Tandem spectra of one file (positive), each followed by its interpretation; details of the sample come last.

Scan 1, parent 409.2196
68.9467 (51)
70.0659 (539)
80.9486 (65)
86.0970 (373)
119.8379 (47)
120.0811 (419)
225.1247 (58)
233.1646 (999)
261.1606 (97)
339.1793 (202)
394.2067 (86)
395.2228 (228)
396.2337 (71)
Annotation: Small ions: 120.0811 C8H10N+, 86.0970 C5H12N+. Elutes at 7.9 min.

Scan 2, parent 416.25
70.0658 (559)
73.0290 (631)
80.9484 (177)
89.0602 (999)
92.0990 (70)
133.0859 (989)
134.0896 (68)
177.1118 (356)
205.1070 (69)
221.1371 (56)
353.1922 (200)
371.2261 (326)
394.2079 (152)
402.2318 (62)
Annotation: Small ions: 133.0859 C6H13O3+, 89.0602 C4H9O2+, 73.0290 C3H5O2+, 70.0658 C4H8N+. Elutes at 7.9 min.

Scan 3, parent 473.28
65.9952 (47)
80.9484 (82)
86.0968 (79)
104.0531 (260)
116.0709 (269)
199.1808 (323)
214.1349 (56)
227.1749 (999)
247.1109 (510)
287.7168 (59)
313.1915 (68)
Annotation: Small ions: 116.0709 C5H10NO2+, 86.0968 C5H12N+. Elutes at 7.9 min.

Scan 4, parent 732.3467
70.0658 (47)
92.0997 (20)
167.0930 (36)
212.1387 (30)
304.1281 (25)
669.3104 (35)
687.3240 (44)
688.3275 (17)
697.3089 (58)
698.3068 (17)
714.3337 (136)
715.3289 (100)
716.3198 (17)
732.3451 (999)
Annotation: Small ions: 167.0930 C7H11N4O+, 70.0658 C4H8N+. Elutes at 8.0 min.

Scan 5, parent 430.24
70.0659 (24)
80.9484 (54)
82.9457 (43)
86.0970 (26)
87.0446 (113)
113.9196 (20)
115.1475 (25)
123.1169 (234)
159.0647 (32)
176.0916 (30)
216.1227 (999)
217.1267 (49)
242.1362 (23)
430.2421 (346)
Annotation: Small ions: 123.1169 C9H15+, 87.0446 C4H7O2+. Elutes at 8.0 min.

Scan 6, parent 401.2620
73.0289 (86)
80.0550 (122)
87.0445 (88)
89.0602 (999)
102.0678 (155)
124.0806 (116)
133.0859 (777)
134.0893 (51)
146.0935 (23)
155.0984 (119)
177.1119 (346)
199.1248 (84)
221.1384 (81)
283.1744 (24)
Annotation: Small ions: 133.0859 C6H13O3+, 89.0602 C4H9O2+, 87.0445 C4H7O2+, 73.0289 C3H5O2+. Elutes at 8.0 min.

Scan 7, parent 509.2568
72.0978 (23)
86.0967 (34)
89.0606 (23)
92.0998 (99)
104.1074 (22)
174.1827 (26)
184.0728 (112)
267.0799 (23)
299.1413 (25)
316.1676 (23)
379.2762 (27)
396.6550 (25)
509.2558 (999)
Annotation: Small ions: 104.1074 C5H14NO+, 89.0606 C4H9O2+, 86.0967 C5H12N+. Elutes at 8.0 min.

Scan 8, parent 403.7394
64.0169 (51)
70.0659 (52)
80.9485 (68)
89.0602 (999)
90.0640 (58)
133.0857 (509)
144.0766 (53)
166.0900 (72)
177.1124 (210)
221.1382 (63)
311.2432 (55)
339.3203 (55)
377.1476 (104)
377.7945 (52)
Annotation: Small ions: 144.0766 C5H10N3O2+, 89.0602 C4H9O2+, 70.0659 C4H8N+. Elutes at 8.0 min.

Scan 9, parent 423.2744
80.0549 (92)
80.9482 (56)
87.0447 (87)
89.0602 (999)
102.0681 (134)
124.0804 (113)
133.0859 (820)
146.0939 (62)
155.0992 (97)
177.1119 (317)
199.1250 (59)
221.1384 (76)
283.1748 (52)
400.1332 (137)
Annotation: Small ions: 133.0859 C6H13O3+, 89.0602 C4H9O2+, 87.0447 C4H7O2+. Elutes at 8.1 min.

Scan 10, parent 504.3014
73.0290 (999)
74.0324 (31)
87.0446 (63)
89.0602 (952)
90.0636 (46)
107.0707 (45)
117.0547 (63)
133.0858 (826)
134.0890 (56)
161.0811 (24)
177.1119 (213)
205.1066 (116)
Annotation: Small ions: 117.0547 C5H9O3+, 89.0602 C4H9O2+, 87.0446 C4H7O2+, 73.0290 C3H5O2+. Elutes at 8.1 min.

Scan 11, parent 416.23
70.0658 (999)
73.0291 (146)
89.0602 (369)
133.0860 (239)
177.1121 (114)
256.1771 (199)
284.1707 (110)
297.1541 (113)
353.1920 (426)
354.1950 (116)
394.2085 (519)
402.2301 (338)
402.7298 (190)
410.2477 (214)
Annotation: Small ions: 133.0860 C6H13O3+, 89.0602 C4H9O2+, 73.0291 C3H5O2+, 70.0658 C4H8N+. Elutes at 8.1 min.

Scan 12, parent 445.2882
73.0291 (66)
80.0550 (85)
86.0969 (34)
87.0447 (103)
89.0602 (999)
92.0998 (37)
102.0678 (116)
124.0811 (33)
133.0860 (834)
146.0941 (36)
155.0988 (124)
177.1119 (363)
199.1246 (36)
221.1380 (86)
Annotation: Small ions: 133.0860 C6H13O3+, 89.0602 C4H9O2+, 87.0447 C4H7O2+, 73.0291 C3H5O2+. Elutes at 8.1 min.

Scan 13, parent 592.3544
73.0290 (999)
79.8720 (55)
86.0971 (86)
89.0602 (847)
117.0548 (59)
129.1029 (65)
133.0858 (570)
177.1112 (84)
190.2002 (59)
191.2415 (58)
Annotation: Small ions: 129.1029 C6H13N2O+, 117.0548 C5H9O3+, 89.0602 C4H9O2+, 86.0971 C5H12N+, 73.0290 C3H5O2+. Elutes at 8.2 min.

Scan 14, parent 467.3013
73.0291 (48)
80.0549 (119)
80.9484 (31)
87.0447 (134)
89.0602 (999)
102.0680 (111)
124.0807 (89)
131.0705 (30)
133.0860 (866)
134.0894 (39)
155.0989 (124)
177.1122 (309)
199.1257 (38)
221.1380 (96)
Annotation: Small ions: 133.0860 C6H13O3+, 89.0602 C4H9O2+, 87.0447 C4H7O2+. Elutes at 8.2 min.

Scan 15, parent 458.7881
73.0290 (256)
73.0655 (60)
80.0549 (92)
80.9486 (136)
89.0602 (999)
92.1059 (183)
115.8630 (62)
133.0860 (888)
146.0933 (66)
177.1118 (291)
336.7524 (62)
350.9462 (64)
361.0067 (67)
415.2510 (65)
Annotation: Small ions: 133.0860 C6H13O3+, 89.0602 C4H9O2+, 73.0655 C4H9O+, 73.0290 C3H5O2+. Elutes at 8.2 min.

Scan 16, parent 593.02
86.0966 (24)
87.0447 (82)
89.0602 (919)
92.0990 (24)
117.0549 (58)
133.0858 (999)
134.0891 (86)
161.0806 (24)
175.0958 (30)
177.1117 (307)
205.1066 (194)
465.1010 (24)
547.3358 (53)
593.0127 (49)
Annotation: Small ions: 117.0549 C5H9O3+, 89.0602 C4H9O2+, 87.0447 C4H7O2+. Elutes at 8.2 min.

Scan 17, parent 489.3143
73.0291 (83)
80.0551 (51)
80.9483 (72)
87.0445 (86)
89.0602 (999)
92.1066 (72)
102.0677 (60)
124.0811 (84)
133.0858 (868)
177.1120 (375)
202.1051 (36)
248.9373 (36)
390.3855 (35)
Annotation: Small ions: 89.0602 C4H9O2+, 87.0445 C4H7O2+, 73.0291 C3H5O2+. Elutes at 8.2 min.

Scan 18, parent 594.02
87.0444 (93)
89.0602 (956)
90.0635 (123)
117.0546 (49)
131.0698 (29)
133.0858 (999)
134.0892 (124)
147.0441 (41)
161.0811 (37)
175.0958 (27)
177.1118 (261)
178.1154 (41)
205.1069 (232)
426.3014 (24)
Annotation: Small ions: 89.0602 C4H9O2+, 87.0444 C4H7O2+. Elutes at 8.3 min.

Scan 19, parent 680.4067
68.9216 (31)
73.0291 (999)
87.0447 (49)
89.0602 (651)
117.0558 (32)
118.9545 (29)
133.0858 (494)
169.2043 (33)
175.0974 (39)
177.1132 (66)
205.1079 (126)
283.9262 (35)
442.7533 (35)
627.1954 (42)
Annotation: Small ions: 89.0602 C4H9O2+, 73.0291 C3H5O2+. Elutes at 8.3 min.

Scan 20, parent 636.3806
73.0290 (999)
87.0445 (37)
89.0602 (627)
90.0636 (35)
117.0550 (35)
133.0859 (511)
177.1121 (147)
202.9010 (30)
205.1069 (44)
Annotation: Small ions: 133.0859 C6H13O3+, 89.0602 C4H9O2+, 73.0290 C3H5O2+. Elutes at 8.4 min.

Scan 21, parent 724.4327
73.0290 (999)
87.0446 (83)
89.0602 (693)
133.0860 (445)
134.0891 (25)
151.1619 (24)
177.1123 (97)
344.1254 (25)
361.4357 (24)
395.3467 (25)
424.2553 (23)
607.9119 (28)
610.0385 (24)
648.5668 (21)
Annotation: Small ions: 133.0860 C6H13O3+, 89.0602 C4H9O2+, 87.0446 C4H7O2+, 73.0290 C3H5O2+. Elutes at 8.4 min.

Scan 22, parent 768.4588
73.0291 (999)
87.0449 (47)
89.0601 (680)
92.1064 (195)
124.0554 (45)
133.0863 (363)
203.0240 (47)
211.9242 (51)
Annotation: Small ions: 133.0863 C6H13O3+, 89.0601 C4H9O2+, 73.0291 C3H5O2+. Elutes at 8.5 min.

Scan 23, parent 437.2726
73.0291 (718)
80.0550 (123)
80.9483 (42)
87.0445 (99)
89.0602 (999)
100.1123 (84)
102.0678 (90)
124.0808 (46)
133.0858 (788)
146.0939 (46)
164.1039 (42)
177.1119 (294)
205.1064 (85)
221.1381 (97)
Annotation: Small ions: 100.1123 C6H14N+, 89.0602 C4H9O2+, 87.0445 C4H7O2+, 73.0291 C3H5O2+. Elutes at 8.6 min.

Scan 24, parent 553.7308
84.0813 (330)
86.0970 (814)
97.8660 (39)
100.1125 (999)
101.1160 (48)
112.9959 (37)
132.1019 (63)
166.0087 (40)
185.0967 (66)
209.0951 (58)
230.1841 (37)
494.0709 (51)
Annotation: Small ions: 132.1019 C6H14NO2+, 100.1125 C6H14N+, 86.0970 C5H12N+, 84.0813 C5H10N+. Elutes at 8.7 min.

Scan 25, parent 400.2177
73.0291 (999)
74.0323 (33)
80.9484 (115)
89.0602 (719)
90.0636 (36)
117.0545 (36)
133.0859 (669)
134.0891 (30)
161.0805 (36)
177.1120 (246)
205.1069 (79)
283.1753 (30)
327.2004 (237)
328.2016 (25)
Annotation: Small ions: 89.0602 C4H9O2+, 73.0291 C3H5O2+. Elutes at 8.7 min.

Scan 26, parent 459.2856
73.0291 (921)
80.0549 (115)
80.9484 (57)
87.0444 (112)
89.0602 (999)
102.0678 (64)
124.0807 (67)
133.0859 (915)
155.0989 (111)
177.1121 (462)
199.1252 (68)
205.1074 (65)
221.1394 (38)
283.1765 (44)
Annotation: Small ions: 89.0602 C4H9O2+, 87.0444 C4H7O2+, 73.0291 C3H5O2+. Elutes at 8.7 min.

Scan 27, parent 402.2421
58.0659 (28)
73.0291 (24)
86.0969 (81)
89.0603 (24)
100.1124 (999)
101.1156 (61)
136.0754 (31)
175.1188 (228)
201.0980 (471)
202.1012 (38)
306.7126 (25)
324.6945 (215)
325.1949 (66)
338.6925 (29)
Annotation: Small ions: 100.1124 C6H14N+, 86.0969 C5H12N+. Elutes at 8.7 min.

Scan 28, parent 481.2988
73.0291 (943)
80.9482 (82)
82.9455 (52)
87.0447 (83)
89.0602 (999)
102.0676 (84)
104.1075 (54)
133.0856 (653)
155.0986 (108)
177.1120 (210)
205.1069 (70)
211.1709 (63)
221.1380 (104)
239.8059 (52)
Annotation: Small ions: 104.1075 C5H14NO+, 89.0602 C4H9O2+, 87.0447 C4H7O2+, 73.0291 C3H5O2+. Elutes at 8.8 min.

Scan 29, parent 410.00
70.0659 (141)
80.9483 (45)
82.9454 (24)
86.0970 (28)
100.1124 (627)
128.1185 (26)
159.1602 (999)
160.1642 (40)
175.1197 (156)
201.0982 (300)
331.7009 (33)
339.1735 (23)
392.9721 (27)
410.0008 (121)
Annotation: Small ions: 100.1124 C6H14N+, 70.0659 C4H8N+. Elutes at 8.8 min.

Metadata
Organism: Theonella swinhoei
Mass spectrometer: Q Exactive
Preparation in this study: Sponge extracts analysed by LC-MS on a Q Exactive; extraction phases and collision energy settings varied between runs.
Material: sponge tissue
Title: Theonella swinhoei (white chemotype)
Accession: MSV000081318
